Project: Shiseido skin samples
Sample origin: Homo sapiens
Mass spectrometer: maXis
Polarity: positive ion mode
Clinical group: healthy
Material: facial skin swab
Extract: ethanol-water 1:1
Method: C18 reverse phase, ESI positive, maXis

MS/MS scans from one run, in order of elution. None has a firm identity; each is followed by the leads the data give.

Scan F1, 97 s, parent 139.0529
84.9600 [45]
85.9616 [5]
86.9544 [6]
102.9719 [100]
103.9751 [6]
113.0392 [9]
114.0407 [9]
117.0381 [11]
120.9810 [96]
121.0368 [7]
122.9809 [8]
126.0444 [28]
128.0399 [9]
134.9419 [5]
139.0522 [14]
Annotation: Likely inorganic or metal-containing ion.

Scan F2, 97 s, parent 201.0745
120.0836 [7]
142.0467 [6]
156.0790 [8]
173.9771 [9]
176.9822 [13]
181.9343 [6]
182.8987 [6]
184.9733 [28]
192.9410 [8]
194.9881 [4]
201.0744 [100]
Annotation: Likely inorganic or metal-containing ion. This scan alone may not settle the call.

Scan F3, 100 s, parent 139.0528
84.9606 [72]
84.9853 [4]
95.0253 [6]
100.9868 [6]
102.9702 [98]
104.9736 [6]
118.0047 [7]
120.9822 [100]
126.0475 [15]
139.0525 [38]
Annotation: Likely inorganic or metal-containing ion.

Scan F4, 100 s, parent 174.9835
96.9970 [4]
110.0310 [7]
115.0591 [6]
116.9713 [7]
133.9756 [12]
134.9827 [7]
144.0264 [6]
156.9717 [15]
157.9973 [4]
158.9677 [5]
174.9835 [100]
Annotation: Likely inorganic or metal-containing ion. This scan alone may not settle the call.

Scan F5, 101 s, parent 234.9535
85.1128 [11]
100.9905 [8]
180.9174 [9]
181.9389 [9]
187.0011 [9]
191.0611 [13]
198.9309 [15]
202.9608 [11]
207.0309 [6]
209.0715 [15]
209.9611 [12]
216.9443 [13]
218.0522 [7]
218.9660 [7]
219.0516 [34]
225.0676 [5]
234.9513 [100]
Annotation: Likely inorganic or metal-containing ion. This scan alone may not settle the call.

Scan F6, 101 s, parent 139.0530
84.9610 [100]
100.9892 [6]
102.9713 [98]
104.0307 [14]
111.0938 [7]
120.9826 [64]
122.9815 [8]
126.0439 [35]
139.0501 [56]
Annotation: Likely inorganic or metal-containing ion.

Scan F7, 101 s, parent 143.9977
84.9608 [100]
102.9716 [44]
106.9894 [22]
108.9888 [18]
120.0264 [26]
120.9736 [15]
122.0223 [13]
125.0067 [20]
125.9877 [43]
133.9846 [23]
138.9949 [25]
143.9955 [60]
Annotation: Likely inorganic or metal-containing ion. This scan alone may not settle the call.

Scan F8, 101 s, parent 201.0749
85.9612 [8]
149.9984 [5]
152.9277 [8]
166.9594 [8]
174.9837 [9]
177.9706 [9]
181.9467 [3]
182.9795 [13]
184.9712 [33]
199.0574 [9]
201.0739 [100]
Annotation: Likely inorganic or metal-containing ion. This scan alone may not settle the call.

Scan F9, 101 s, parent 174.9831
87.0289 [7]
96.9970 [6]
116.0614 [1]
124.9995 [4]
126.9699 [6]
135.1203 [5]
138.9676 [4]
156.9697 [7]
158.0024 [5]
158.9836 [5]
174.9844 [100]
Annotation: Likely inorganic or metal-containing ion. This scan alone may not settle the call.

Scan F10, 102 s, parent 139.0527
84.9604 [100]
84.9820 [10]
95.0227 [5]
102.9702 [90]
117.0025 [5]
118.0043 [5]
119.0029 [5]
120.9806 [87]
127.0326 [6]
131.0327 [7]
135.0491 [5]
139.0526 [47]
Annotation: Likely inorganic or metal-containing ion.

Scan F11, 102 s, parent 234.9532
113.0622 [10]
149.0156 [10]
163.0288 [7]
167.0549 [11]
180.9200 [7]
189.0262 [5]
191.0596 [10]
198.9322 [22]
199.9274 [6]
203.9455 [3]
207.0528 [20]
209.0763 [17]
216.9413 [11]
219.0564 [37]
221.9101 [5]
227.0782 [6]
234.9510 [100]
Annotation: Likely inorganic or metal-containing ion. This scan alone may not settle the call.

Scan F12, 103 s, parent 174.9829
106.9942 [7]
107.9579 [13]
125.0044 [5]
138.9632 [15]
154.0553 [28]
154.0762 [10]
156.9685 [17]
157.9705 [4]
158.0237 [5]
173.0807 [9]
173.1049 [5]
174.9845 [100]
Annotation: Likely inorganic or metal-containing ion. This scan alone may not settle the call.

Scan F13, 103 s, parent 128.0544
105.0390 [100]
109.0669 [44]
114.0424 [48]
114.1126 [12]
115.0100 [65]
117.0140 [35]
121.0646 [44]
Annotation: Ion formula probably C6H10NS+. This scan alone may not settle the call. Much of the strong signal is not assigned to this ion.

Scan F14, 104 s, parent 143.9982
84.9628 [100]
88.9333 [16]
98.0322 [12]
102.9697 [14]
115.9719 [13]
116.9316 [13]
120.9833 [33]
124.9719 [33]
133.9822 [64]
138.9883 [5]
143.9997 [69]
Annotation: Likely inorganic or metal-containing ion.

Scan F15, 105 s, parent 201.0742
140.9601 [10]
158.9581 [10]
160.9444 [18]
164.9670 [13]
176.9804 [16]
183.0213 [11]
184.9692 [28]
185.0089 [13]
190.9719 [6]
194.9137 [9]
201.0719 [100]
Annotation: Likely inorganic or metal-containing ion. This scan alone may not settle the call.
